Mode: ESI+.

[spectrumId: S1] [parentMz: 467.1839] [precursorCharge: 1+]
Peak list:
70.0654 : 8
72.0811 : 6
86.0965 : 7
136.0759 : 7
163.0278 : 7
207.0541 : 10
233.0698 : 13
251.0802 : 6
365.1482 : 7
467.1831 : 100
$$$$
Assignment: Low-mass fragments fit 136.0759 C8H10NO+, 86.0965 C5H12N+, 72.0811 C4H10N+, 70.0654 C4H8N+. Commonly read as 136.0759 (tyrosine immonium), 86.0965 (leucine or isoleucine immonium), 70.0654 (proline immonium), though other structures fit. RT = 152 s

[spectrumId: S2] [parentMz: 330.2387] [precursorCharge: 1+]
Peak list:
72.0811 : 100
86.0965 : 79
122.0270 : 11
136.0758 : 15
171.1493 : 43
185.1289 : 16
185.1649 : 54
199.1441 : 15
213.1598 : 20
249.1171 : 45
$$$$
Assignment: Tentatively Val-Val-Ile, CCC(C)C(NC(=O)C(NC(=O)C(N)C(C)C)C(C)C)C(=O)O or a related isomer (C16H31N3O4, [M+H]+). Estimated probability 0.52. RT = 152 s.
Chance of each structure for C16H31N3O4 [M+H]+: Val-Val-Ile, CCC(C)C(NC(=O)C(NC(=O)C(N)C(C)C)C(C)C)C(=O)O 0.21; Val-Ile-Val, CCC(C)C(NC(=O)C(N)C(C)C)C(=O)NC(C(=O)O)C(C)C 0.13; not listed 0.66
Peaks: 213.1598 C11H21N2O2+ (C5H11NO2 lost); 199.1441 C10H19N2O2+ (C6H13NO2 lost); 185.1649 C10H21N2O+ (C6H11NO3 lost); 185.1289 C9H17N2O2+ (C7H15NO2 lost); 171.1493 C9H19N2O+ (C7H13NO3 lost); 136.0758 C8H10NO+ (C8H22N2O3 lost); 86.0965 C5H12N+; 72.0811 C4H10N+

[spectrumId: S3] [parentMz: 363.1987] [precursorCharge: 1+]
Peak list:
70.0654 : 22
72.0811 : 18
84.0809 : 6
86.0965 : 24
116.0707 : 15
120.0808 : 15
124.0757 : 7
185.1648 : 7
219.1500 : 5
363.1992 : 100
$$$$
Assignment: Low-mass fragments fit 124.0757 C7H10NO+, 120.0808 C8H10N+, 116.0707 C5H10NO2+, 86.0965 C5H12N+, 84.0809 C5H10N+, 72.0811 C4H10N+, 70.0654 C4H8N+. Commonly read as 120.0808 (phenylalanine immonium), 86.0965 (leucine or isoleucine immonium), 84.0809 (lysine or pipecolate immonium), though other structures fit. RT = 152 s

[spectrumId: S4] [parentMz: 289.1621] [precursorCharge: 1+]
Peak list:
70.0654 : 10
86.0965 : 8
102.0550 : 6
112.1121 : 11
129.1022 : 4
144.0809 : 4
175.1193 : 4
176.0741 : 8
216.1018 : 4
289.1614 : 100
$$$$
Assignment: Low-mass fragments fit 129.1022 C6H13N2O+, 112.1121 C7H14N+, 102.0550 C4H8NO2+, 86.0965 C5H12N+, 70.0654 C4H8N+. Commonly read as 86.0965 (leucine or isoleucine immonium), 70.0654 (proline immonium), though other structures fit. RT = 153 s

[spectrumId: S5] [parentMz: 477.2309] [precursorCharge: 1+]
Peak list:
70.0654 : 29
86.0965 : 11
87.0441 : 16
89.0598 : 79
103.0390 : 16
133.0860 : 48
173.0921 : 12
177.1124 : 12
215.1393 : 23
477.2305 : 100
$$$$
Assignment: Tentative composition C21H34N4NaO7+. Another ion of the same compound would help confirm this. Estimated probability 0.84. RT = 153 s.
Peaks: 477.2305 precursor; 215.1393 C10H19N2O3+; 177.1124 C8H17O4+; 173.0921 C7H13N2O3+; 133.0860 C6H13O3+; 103.0390 C4H7O3+; 89.0598 C4H9O2+; 87.0441 C4H7O2+; 86.0965 C5H12N+; 70.0654 C4H8N+

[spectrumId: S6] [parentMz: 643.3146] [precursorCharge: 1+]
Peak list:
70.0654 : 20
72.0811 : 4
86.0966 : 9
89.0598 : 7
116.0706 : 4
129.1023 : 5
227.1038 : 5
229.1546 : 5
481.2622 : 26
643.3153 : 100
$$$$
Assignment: Mass differences fit C6H10O5 to 481.2622. Low-mass fragments fit 129.1023 C6H13N2O+, 116.0706 C5H10NO2+, 89.0598 C4H9O2+, 86.0966 C5H12N+, 72.0811 C4H10N+, 70.0654 C4H8N+. Commonly read as 89.0598 (polyethylene glycol unit), 86.0966 (leucine or isoleucine immonium), 70.0654 (proline immonium), though other structures fit. RT = 154 s

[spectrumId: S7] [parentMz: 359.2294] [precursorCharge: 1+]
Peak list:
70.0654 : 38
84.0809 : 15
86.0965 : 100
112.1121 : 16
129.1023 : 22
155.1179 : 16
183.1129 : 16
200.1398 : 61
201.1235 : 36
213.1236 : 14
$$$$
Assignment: Tentatively Asn-Leu-Ile, CCC(C)C(NC(=O)C(CC(C)C)NC(=O)C(N)CC(N)=O)C(=O)O or a related isomer (C16H30N4O5, [M+H]+). Class: Polypeptides. Estimated probability 0.52. RT = 154 s.
Peaks: 213.1236 C10H17N2O3+ (C6H14N2O2 lost); 201.1235 C9H17N2O3+ (C7H14N2O2 lost); 200.1398 C9H18N3O2+ (C7H13NO3 lost); 183.1129 C9H15N2O2+ (C7H16N2O3 lost); 155.1179 C8H15N2O+; 129.1023 C6H13N2O+; 112.1121 C7H14N+; 86.0965 C5H12N+; 84.0809 C5H10N+; 70.0654 C4H8N+

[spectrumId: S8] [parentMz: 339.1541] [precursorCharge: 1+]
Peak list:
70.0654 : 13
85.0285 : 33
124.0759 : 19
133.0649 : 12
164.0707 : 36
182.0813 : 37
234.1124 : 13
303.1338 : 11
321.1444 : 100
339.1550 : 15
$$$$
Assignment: Tentative composition C16H23N2O6+. A better scan would help confirm this. Estimated probability 0.67. RT = 154 s.
Peaks: 339.1550 precursor; 321.1444 C16H21N2O5+ (H2O lost); 303.1338 C16H19N2O4+ (2 H2O lost); 234.1124 C13H16NO3+ (C3H7NO3 lost); 182.0813 C9H12NO3+ (C7H11NO3 lost); 164.0707 C9H10NO2+ (C7H13NO4 lost); 133.0649 C9H9O+; 124.0759 C7H10NO+; 85.0285 C4H5O2+; 70.0654 C4H8N+

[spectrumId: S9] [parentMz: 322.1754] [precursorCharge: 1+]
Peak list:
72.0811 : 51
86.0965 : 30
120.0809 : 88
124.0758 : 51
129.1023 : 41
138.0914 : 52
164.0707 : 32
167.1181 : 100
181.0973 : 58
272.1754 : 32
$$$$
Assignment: Tentative composition C16H24N3O4+. Estimated probability 0.55. RT = 154 s.
Peaks: 181.0973 C9H13N2O2+ (C7H11NO2 lost); 167.1181 C9H15N2O+ (C7H9NO3 lost); 164.0707 C9H10NO2+ (C7H14N2O2 lost); 138.0914 C8H12NO+ (C8H12N2O3 lost); 129.1023 C6H13N2O+ (C10H11NO3 lost); 124.0758 C7H10NO+ (C9H14N2O3 lost); 120.0809 C8H10N+; 86.0965 C5H12N+; 72.0811 C4H10N+

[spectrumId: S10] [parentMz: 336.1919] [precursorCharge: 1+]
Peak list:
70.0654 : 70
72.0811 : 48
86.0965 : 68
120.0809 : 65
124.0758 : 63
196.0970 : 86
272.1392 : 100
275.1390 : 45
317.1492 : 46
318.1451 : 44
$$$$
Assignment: Tentatively Ala-Val-Phe, CC(N)C(=O)NC(C(=O)NC(Cc1ccccc1)C(=O)O)C(C)C or a related isomer (C17H25N3O4, [M+H]+). A better scan would help confirm this. Estimated probability 0.51. RT = 155 s.
Chance of each structure for C17H25N3O4 [M+H]+: Ala-Val-Phe, CC(N)C(=O)NC(C(=O)NC(Cc1ccccc1)C(=O)O)C(C)C 0.18; Val-Ala-Phe, CC(NC(=O)C(N)C(C)C)C(=O)NC(Cc1ccccc1)C(=O)O 0.05; not listed 0.77
Peaks: 275.1390 C15H19N2O3+ (C2H7NO lost); 272.1392 C15H18N3O2+ (C2H8O2 lost); 196.0970 C10H14NO3+ (C7H12N2O lost); 124.0758 C7H10NO+; 120.0809 C8H10N+; 86.0965 C5H12N+; 72.0811 C4H10N+; 70.0654 C4H8N+

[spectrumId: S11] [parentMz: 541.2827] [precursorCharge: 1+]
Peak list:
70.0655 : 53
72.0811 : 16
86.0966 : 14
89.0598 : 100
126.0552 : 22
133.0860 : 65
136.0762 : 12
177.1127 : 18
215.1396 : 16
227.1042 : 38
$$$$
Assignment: Low-mass fragments fit 136.0762 C8H10NO+, 133.0860 C6H13O3+, 126.0552 C6H8NO2+, 89.0598 C4H9O2+, 86.0966 C5H12N+, 72.0811 C4H10N+, 70.0655 C4H8N+. Commonly read as 133.0860 (polyethylene glycol unit), 89.0598 (polyethylene glycol unit), 70.0655 (proline immonium), though other structures fit. RT = 155 s

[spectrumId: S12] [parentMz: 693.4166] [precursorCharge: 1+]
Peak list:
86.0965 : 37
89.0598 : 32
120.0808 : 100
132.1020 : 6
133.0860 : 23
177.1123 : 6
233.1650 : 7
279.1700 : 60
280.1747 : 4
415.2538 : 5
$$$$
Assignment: Formula candidates: C33H61N2O13+, score 0.21. Low-mass fragments fit 133.0860 C6H13O3+, 132.1020 C6H14NO2+, 120.0808 C8H10N+, 89.0598 C4H9O2+, 86.0965 C5H12N+. Commonly read as 133.0860 (polyethylene glycol unit), 120.0808 (phenylalanine immonium), 89.0598 (polyethylene glycol unit), though other structures fit. RT = 156 s

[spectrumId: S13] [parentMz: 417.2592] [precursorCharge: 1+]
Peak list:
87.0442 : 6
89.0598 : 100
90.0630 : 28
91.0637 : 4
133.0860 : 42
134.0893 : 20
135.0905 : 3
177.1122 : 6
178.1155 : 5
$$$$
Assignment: Formula candidates: C20H37N2O7+, score 0.27. Low-mass fragments fit 133.0860 C6H13O3+, 89.0598 C4H9O2+, 87.0442 C4H7O2+. Commonly read as 133.0860 (polyethylene glycol unit), 89.0598 (polyethylene glycol unit), though other structures fit. RT = 157 s

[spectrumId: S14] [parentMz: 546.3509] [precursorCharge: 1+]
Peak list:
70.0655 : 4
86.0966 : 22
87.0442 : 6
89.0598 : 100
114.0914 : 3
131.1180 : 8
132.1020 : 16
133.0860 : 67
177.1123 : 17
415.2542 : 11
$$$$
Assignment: Tentative composition C24H52NO12+. A better scan would help confirm this. Estimated probability 0.74. RT = 157 s.
Peaks: 415.2542 C18H39O10+ (C6H13NO2 lost); 177.1123 C8H17O4+; 133.0860 C6H13O3+; 89.0598 C4H9O2+; 87.0442 C4H7O2+

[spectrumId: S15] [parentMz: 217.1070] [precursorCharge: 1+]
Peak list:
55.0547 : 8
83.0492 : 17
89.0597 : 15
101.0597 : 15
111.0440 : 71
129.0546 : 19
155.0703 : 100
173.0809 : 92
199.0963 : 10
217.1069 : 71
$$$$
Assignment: [M+H]+ of C10H16O5; best candidate, uncertain: Lactone G (AA-DEG), O=C1CCCCC(=O)OCCOCCO1. Estimated probability 0.62. RT = 159 s.
Chance of each structure for C10H16O5 [M+H]+: Lactone G (AA-DEG), O=C1CCCCC(=O)OCCOCCO1 0.62; not listed 0.38
Peaks: 217.1069 precursor; 199.0963 C10H15O4+ (H2O lost); 173.0809 C8H13O4+ (C2H4O lost); 155.0703 C8H11O3+ (C2H6O2 lost); 129.0546 C6H9O3+ (C4H8O2 lost); 111.0440 C6H7O2+ (C4H10O3 lost); 101.0597 C5H9O2+ (C5H8O3 lost); 89.0597 C4H9O2+ (C6H8O3 lost); 83.0492 C5H7O+ (C5H10O4 lost); 55.0547 C4H7+ (C6H10O5 lost)

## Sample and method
Source: Homo sapiens
Instrument: Q Exactive
Study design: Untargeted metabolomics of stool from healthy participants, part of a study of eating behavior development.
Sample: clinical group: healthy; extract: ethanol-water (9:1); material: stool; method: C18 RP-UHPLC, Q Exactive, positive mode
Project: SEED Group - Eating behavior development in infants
Tags: Metabolomics
